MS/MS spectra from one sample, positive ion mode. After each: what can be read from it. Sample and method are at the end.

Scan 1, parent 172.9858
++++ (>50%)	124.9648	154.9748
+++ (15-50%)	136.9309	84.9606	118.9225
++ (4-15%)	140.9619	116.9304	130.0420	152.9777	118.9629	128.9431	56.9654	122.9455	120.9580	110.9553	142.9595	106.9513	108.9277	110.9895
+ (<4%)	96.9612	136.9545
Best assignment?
Likely inorganic or metal-containing ion. (p = 0.80). Retention 1.0 min.

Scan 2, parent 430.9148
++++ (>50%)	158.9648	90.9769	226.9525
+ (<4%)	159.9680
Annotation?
Likely inorganic or metal-containing ion. (p = 0.80). Retention 1.1 min.

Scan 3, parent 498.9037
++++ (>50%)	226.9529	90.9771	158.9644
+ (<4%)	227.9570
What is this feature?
Reads as salt cluster ion (C7H3O10F6Na6+). (p = 0.96). Retention 1.1 min.

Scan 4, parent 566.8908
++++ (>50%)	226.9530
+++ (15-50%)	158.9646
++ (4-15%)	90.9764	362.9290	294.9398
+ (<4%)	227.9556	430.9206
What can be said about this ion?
Likely inorganic or metal-containing ion. (p = 0.80). Retention 1.1 min.

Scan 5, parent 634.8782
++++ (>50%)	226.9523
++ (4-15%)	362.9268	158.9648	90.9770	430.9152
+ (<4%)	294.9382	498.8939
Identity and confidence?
Likely inorganic or metal-containing ion. (p = 0.80). Retention 1.1 min.

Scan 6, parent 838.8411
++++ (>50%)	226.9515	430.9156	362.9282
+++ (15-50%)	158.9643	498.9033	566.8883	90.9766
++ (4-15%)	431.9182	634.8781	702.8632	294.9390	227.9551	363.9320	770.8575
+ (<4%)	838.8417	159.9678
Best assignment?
Reads as salt cluster ion (C12H8O20F6Na11+). (p = 0.89). Retention 1.1 min.

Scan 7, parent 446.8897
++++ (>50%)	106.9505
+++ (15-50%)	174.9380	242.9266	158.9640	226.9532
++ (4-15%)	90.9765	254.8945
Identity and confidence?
Likely inorganic or metal-containing ion. (p = 0.80). Retention 1.1 min.

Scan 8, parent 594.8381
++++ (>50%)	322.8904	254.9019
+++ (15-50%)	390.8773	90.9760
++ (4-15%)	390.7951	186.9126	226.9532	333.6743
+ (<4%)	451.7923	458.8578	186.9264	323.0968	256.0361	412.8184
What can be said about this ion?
Likely inorganic or metal-containing ion. (p = 0.80). Retention 1.1 min.

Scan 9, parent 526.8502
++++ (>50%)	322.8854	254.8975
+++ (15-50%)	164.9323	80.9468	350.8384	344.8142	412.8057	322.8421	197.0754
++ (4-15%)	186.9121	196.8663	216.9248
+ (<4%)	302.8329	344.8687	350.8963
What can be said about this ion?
Likely inorganic or metal-containing ion. This scan alone may not settle the call. (p = 0.60). Retention 1.1 min.

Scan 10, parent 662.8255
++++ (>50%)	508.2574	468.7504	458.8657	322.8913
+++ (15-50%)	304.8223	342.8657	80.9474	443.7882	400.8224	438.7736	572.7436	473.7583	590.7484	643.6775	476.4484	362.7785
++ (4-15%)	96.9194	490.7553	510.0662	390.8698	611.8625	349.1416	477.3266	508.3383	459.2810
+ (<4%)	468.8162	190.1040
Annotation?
Likely inorganic or metal-containing ion. This scan alone may not settle the call. (p = 0.76). Retention 1.1 min.

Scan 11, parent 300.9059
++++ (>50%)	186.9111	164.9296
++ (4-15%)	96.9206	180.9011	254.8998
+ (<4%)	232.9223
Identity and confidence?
Likely inorganic or metal-containing ion. (p = 0.80). Retention 1.1 min.

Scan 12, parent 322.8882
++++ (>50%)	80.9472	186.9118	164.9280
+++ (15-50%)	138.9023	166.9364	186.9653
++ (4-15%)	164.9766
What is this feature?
Likely inorganic or metal-containing ion. (p = 0.80). Retention 1.2 min.

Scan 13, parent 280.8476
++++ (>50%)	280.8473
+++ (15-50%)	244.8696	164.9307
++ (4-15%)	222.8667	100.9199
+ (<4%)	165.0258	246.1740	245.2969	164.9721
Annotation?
Likely inorganic or metal-containing ion. (p = 0.80). Retention 1.2 min.

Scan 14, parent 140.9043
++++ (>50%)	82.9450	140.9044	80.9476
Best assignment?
Tentatively Chloroform, ClC(Cl)Cl (CHCl3, [M+Na]+). (p = 0.69). Retention 1.2 min.
Annotated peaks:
82.9450 CHCl2+
140.9044 precursor
Possible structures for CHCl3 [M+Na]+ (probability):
Chloroform, ClC(Cl)Cl, p=0.69
not listed, p=0.31

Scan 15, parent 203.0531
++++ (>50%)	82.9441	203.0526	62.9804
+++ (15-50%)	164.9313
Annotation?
Likely inorganic or metal-containing ion. This scan alone may not settle the call. (p = 0.78). Retention 1.2 min.

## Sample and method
Species: Mus musculus
Mass spectrometer: 6545 Q-TOF LC/MS
Run details: latitude and longitude as deposited: 40.00 N, 83.02 W; treatment: untreated; extract: chloroform-methanol-water (1:3:1); health: healthy; material: bronchoalveolar lavage fluid
Study: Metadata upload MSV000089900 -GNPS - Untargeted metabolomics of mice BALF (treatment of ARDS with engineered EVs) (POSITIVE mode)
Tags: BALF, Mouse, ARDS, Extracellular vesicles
